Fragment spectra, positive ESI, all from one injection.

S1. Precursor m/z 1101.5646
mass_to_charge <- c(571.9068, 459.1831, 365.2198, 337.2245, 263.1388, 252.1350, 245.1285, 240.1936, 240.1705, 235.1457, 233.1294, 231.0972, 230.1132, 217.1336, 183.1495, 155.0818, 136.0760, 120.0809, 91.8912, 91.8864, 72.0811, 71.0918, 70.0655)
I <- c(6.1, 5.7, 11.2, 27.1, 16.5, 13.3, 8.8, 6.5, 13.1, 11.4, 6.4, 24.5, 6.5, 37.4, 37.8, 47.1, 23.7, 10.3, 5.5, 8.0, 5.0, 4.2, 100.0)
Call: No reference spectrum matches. No confident formula. Fragments with one fitting formula: 155.0818 C7H11N2O2+, 136.0760 C8H10NO+, 120.0809 C8H10N+, 72.0811 C4H10N+, 70.0655 C4H8N+. Often a marker: 136.0760 (tyrosine immonium), 70.0655 (proline immonium); isomers are possible. tR 6.8 min.

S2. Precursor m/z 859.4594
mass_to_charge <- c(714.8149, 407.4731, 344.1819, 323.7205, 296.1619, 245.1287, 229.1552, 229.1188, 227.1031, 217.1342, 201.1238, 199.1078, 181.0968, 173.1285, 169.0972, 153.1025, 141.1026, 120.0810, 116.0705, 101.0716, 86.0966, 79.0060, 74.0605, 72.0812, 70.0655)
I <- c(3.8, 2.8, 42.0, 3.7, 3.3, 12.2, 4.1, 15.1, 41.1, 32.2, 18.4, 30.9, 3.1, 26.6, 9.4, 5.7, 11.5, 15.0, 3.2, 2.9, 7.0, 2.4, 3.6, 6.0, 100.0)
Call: Ion C41H63N8O12+, likely [M+H]+ of C41H62N8O12; structure open. tR 6.2 min.
Fragment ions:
- 70.0655 C4H8N+
- 72.0812 C4H10N+
- 86.0966 C5H12N+
- 120.0810 C8H10N+
- 141.1026 C7H13N2O+
- 153.1025 C8H13N2O+
- 169.0972 C8H13N2O2+
- 173.1285 C8H17N2O2+
- 199.1078 C9H15N2O3+
- 201.1238 C9H17N2O3+
- 217.1342 C13H17N2O+
- 227.1031 C10H15N2O4+
- 229.1188 C10H17N2O4+
- 229.1552 C11H21N2O3+
- 245.1287 C14H17N2O2+
- 344.1819 C15H26N3O6+

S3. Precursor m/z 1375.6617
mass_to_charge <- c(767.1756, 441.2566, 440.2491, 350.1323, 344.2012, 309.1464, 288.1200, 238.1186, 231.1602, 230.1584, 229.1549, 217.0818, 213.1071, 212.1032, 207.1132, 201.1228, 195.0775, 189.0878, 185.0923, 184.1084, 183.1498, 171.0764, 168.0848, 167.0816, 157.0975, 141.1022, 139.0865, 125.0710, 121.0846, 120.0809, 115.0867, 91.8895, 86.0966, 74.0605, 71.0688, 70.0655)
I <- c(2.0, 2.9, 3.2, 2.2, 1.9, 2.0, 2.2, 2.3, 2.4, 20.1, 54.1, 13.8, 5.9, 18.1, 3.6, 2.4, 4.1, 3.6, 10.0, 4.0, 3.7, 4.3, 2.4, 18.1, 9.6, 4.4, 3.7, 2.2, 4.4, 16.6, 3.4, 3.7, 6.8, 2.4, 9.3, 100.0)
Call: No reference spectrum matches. No confident formula. Fragments with one fitting formula: 167.0816 C8H11N2O2+, 157.0975 C7H13N2O2+, 120.0809 C8H10N+, 86.0966 C5H12N+, 70.0655 C4H8N+. Often a marker: 120.0809 (phenylalanine immonium), 70.0655 (proline immonium); isomers are possible. tR 6.6 min.

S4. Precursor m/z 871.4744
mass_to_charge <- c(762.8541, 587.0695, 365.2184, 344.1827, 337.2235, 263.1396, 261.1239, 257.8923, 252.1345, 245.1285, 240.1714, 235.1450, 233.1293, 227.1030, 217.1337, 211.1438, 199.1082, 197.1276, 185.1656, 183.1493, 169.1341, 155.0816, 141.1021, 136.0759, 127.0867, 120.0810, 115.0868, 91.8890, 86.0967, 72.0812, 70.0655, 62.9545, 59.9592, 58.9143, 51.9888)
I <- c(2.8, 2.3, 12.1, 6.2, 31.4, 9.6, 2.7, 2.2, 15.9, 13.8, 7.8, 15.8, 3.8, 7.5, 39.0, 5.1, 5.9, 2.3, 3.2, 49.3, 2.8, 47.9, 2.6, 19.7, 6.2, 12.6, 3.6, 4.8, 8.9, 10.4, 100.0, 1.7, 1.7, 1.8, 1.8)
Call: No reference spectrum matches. No confident formula. Fragments with one fitting formula: 155.0816 C7H11N2O2+, 136.0759 C8H10NO+, 127.0867 C6H11N2O+, 120.0810 C8H10N+, 86.0967 C5H12N+, 72.0812 C4H10N+, 70.0655 C4H8N+. Often a marker: 136.0759 (tyrosine immonium), 70.0655 (proline immonium); isomers are possible. tR 6.6 min.

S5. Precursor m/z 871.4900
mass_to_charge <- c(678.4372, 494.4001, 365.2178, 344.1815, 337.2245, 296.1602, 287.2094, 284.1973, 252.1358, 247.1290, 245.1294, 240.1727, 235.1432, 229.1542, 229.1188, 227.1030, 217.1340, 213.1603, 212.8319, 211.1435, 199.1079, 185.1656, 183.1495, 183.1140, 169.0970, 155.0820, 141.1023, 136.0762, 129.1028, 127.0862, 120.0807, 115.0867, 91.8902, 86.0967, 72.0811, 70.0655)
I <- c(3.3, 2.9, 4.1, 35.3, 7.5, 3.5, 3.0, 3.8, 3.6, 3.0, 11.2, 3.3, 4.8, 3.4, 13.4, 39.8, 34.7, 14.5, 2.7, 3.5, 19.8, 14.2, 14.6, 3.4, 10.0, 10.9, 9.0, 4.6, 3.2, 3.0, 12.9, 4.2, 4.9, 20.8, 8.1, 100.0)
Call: Ion C43H67N8O11+, likely [M+H]+ of C43H66N8O11; structure open. This scan alone may not settle the call. tR 6.7 min.
Fragment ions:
- 70.0655 C4H8N+
- 72.0811 C4H10N+
- 86.0967 C5H12N+
- 115.0867 C5H11N2O+
- 120.0807 C8H10N+
- 136.0762 C8H10NO+
- 141.1023 C7H13N2O+
- 155.0820 C7H11N2O2+
- 169.0970 C8H13N2O2+
- 183.1495 C10H19N2O+
- 185.1656 C10H21N2O+
- 199.1079 C9H15N2O3+
- 213.1603 C11H21N2O2+
- 217.1340 C13H17N2O+
- 227.1030 C10H15N2O4+
- 229.1188 C10H17N2O4+
- 245.1294 C14H17N2O2+
- 337.2245 C17H29N4O3+
- 344.1815 C15H26N3O6+

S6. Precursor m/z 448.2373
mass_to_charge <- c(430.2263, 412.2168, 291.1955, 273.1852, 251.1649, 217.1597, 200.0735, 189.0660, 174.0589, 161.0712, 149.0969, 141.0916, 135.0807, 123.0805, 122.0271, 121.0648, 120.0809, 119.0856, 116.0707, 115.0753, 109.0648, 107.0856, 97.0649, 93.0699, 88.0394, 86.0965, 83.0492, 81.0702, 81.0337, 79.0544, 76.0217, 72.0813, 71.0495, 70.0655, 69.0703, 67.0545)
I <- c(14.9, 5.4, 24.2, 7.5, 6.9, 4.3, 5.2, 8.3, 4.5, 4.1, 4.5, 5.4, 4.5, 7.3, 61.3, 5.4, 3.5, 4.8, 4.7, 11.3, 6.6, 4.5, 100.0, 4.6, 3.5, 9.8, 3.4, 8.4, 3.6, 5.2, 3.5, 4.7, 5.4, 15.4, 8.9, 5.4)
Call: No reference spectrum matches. Candidate ion formulas, none certain: C21H38NO7S+ 0.49. Precursor loses H2O to 430.2263. Fragments with one fitting formula: 141.0916 C8H13O2+, 123.0805 C8H11O+, 121.0648 C8H9O+, 115.0753 C6H11O2+, 109.0648 C7H9O+, 97.0649 C6H9O+, 86.0965 C5H12N+, 81.0702 C6H9+, 79.0544 C6H7+, 71.0495 C4H7O+, 70.0655 C4H8N+, 69.0703 C5H9+, 67.0545 C5H7+. Often a marker: 70.0655 (proline immonium); isomers are possible. tR 6.8 min.

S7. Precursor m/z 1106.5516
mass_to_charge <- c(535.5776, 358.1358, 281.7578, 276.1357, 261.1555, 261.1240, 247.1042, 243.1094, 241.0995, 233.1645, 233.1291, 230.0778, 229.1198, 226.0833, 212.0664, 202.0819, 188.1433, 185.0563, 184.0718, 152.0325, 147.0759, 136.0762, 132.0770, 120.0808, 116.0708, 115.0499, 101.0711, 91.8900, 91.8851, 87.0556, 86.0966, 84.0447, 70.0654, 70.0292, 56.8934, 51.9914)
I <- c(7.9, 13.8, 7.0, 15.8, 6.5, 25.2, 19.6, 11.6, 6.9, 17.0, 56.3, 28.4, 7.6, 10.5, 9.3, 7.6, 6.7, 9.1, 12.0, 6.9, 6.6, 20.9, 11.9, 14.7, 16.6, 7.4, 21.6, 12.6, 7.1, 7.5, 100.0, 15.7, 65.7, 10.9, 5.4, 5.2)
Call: Tentative composition C53H76N11O15+. tR 6.7 min.
Fragment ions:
- 70.0292 C3H4NO+
- 70.0654 C4H8N+
- 84.0447 C4H6NO+
- 86.0966 C5H12N+
- 87.0556 C3H7N2O+
- 101.0711 C4H9N2O+
- 115.0499 C4H7N2O2+
- 116.0708 C5H10NO2+
- 120.0808 C8H10N+
- 132.0770 C4H10N3O2+
- 136.0762 C8H10NO+
- 147.0759 C5H11N2O3+
- 184.0718 C7H10N3O3+
- 188.1433 C13H18N+
- 202.0819 C7H12N3O4+
- 212.0664 C8H10N3O4+
- 229.1198 C11H13N6+
- 233.1291 C13H17N2O2+
- 233.1645 C14H21N2O+
- 243.1094 C9H15N4O4+
- 247.1042 C8H15N4O5+
- 261.1240 C14H17N2O3+
- 261.1555 C10H21N4O4+
- 276.1357 C16H20O4+•

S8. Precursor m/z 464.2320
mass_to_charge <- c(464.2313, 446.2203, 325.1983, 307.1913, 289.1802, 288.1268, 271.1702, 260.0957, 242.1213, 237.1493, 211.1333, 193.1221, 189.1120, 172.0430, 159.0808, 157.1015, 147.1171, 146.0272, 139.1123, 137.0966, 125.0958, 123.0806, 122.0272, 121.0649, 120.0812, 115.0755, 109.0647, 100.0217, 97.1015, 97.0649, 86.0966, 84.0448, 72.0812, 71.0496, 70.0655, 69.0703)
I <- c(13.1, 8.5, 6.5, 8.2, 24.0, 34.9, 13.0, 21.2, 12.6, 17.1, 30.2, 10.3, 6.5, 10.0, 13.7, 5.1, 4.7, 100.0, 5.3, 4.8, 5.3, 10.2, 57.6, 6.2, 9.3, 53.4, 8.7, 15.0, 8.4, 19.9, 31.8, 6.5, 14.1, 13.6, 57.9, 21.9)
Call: Ion C21H38NO8S+, likely [M+H]+ of C21H37NO8S; structure open. This scan alone may not settle the call. tR 6.4 min.
Fragment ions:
- 69.0703 C5H9+
- 70.0655 C4H8N+
- 71.0496 C4H7O+
- 72.0812 C4H10N+
- 84.0448 C4H6NO+
- 86.0966 C5H12N+
- 97.0649 C6H9O+
- 97.1015 C7H13+
- 100.0217 C4H6NS+
- 109.0647 C7H9O+
- 115.0755 C6H11O2+
- 120.0812 C8H10N+
- 121.0649 C8H9O+
- 122.0272 C3H8NO2S+
- 123.0806 C8H11O+
- 125.0958 C8H13O+
- 137.0966 C9H13O+
- 139.1123 C9H15O+
- 146.0272 C5H8NO2S+
- 147.1171 C11H15+
- 157.1015 C12H13+
- 159.0808 C11H11O+
- 172.0430 C7H10NO2S+
- 189.1120 C9H17O4+
- 193.1221 C12H17O2+
- 211.1333 C12H19O3+
- 237.1493 C14H21O3+
- 242.1213 C12H20NO2S+
- 260.0957 C11H18NO4S+
- 271.1702 C18H23O2+ loss of C3H15NO6S
- 288.1268 C13H22NO4S+ loss of C8H16O4
- 289.1802 C18H25O3+ loss of C3H13NO5S
- 307.1913 C18H27O4+ loss of C3H11NO4S
- 446.2203 C21H36NO7S+ loss of H2O
- 464.2313 C21H38NO8S+ (precursor)

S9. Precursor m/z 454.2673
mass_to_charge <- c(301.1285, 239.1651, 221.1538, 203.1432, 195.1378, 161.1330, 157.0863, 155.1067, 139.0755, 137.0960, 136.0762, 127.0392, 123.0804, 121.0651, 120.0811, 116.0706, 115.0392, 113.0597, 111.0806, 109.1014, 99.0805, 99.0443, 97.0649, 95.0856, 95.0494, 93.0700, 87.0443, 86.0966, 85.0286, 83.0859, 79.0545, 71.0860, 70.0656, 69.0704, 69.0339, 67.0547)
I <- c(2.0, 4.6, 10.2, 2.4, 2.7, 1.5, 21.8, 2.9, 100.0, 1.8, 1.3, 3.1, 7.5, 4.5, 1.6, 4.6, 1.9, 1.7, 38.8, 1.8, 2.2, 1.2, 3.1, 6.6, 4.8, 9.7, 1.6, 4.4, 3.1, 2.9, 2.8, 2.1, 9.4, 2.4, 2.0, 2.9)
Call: Ion C20H40NO10+, likely [M+NH4]+ of C20H36O10; structure open. tR 6.3 min.
Fragment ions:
- 93.0700 C7H9+
- 95.0494 C6H7O+
- 95.0856 C7H11+
- 111.0806 C7H11O+
- 121.0651 C8H9O+
- 123.0804 C8H11O+
- 139.0755 C8H11O2+
- 157.0863 C8H13O3+
- 221.1538 C14H21O2+
- 239.1651 C14H23O3+

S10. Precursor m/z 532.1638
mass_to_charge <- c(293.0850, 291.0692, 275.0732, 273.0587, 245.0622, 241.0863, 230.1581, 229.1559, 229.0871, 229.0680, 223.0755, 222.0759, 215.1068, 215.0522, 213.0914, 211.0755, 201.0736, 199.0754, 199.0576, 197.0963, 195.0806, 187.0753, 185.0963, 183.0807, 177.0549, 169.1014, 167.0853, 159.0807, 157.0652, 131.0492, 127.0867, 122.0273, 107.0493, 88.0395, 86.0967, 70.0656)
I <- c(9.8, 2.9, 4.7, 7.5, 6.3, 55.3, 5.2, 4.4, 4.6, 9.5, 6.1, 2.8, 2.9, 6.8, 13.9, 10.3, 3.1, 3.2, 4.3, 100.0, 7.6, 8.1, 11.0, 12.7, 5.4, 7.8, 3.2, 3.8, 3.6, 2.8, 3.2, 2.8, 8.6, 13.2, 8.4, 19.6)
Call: Tentative composition C26H30NO9S+. tR 6.3 min.
Fragment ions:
- 70.0656 C4H8N+
- 86.0967 C5H12N+
- 88.0395 C3H6NO2+
- 107.0493 C7H7O+
- 169.1014 C13H13+
- 177.0549 C10H9O3+
- 183.0807 C13H11O+
- 185.0963 C13H13O+
- 187.0753 C12H11O2+
- 195.0806 C14H11O+
- 197.0963 C14H13O+
- 199.0576 C13H11S+
- 211.0755 C14H11O2+
- 213.0914 C14H13O2+
- 215.0522 C13H11OS+
- 223.0755 C15H11O2+
- 229.0680 C14H13OS+
- 229.0871 C14H13O3+
- 241.0863 C15H13O3+
- 273.0587 C15H13O3S+
- 293.0850 C15H17O4S+

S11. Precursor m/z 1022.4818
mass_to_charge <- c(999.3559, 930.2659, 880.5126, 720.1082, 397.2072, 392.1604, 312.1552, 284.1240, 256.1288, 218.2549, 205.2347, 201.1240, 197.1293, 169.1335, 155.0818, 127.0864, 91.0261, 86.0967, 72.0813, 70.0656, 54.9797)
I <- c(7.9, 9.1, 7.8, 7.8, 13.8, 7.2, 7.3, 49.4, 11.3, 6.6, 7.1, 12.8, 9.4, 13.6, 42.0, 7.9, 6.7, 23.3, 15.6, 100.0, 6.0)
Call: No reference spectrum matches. No confident formula. Fragments with one fitting formula: 169.1335 C9H17N2O+, 155.0818 C7H11N2O2+, 127.0864 C6H11N2O+, 86.0967 C5H12N+, 72.0813 C4H10N+, 70.0656 C4H8N+. Often a marker: 86.0967 (leucine or isoleucine immonium), 70.0656 (proline immonium); isomers are possible. tR 6.4 min.

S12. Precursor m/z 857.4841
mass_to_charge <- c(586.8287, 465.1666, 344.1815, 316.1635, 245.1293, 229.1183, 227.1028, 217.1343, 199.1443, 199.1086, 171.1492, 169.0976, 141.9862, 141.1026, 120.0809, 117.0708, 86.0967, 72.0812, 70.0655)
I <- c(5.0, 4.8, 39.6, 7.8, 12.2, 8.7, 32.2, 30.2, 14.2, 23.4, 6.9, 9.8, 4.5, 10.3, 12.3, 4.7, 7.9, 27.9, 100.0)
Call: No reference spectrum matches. No confident formula. Fragments with one fitting formula: 171.1492 C9H19N2O+, 169.0976 C8H13N2O2+, 141.1026 C7H13N2O+, 120.0809 C8H10N+, 86.0967 C5H12N+, 72.0812 C4H10N+, 70.0655 C4H8N+. Often a marker: 70.0655 (proline immonium); isomers are possible. tR 6.4 min.

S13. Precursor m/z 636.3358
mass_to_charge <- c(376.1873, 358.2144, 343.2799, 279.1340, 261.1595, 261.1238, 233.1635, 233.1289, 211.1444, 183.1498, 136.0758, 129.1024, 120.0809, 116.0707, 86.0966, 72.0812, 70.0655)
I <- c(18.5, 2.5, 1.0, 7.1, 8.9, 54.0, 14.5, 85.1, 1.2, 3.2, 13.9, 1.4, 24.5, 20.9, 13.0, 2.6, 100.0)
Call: Tentative composition C29H46N7O9+. Another ion of the same compound would help confirm this. tR 6.0 min.
Fragment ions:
- 70.0655 C4H8N+
- 86.0966 C5H12N+
- 116.0707 C5H10NO2+
- 120.0809 C8H10N+
- 136.0758 C8H10NO+
- 233.1289 C13H17N2O2+
- 233.1635 C12H19N5+•
- 261.1238 C14H17N2O3+
- 261.1595 C15H21N2O2+
- 279.1340 C14H19N2O4+
- 376.1873 C19H26N3O5+

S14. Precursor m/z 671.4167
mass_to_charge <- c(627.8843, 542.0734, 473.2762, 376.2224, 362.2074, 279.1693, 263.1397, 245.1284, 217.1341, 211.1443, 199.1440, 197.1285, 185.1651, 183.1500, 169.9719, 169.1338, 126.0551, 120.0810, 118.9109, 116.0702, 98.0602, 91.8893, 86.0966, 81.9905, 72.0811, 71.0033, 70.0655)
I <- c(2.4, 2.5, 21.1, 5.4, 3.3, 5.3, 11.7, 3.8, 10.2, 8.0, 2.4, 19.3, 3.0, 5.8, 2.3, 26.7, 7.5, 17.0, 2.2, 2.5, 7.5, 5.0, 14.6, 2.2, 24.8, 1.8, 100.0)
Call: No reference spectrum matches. No confident formula. Fragments with one fitting formula: 169.1338 C9H17N2O+, 126.0551 C6H8NO2+, 120.0810 C8H10N+, 98.0602 C5H8NO+, 86.0966 C5H12N+, 72.0811 C4H10N+, 70.0655 C4H8N+. Often a marker: 120.0810 (phenylalanine immonium), 70.0655 (proline immonium); isomers are possible. tR 6.8 min.

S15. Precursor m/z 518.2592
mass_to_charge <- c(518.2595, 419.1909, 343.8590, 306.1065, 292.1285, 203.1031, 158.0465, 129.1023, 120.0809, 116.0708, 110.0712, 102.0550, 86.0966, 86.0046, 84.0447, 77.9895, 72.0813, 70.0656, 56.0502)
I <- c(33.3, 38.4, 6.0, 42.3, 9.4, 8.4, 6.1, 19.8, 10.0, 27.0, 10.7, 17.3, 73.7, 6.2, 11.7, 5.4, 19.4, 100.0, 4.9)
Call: Ion C23H37N5NaO7+, likely [M+Na]+ of C23H37N5O7; structure open. This scan alone may not settle the call. tR 6.1 min.
Fragment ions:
- 56.0502 C3H6N+
- 70.0656 C4H8N+
- 72.0813 C4H10N+
- 84.0447 C4H6NO+
- 86.0966 C5H12N+
- 102.0550 C4H8NO2+
- 110.0712 C5H8N3+
- 116.0708 C5H10NO2+
- 120.0809 C8H10N+
- 129.1023 C6H13N2O+
- 158.0465 C7H4N5+
- 203.1031 C8H15N2O4+
- 306.1065 C12H17N3NaO5+
- 419.1909 C18H28N4NaO6+ loss of C5H9NO
- 518.2595 C23H37N5NaO7+ (precursor)
Ranked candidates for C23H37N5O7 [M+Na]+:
- CCC(C)C(NC(=O)C1CCCN1C(=O)CNC(=O)C1CCC(=O)N1)C(=O)NC(C(=O)O)C(C)C (in silico), p=0.11
- CC(C)CC(NC(=O)C1CCCN1C(=O)CNC(=O)C1CCC(=O)N1)C(=O)NC(C(=O)O)C(C)C (in silico), p=0.05
- none of these, p=0.84

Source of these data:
Source given for the study: 818|Bacteroides thetaiotaomicron
MS platform: Q Exactive
Time: 72 h
Treatment: Lettuce extract
Extract: C18 SPE, methanol-water (1:1)
Method: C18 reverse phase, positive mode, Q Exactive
Medium: PSB
Project: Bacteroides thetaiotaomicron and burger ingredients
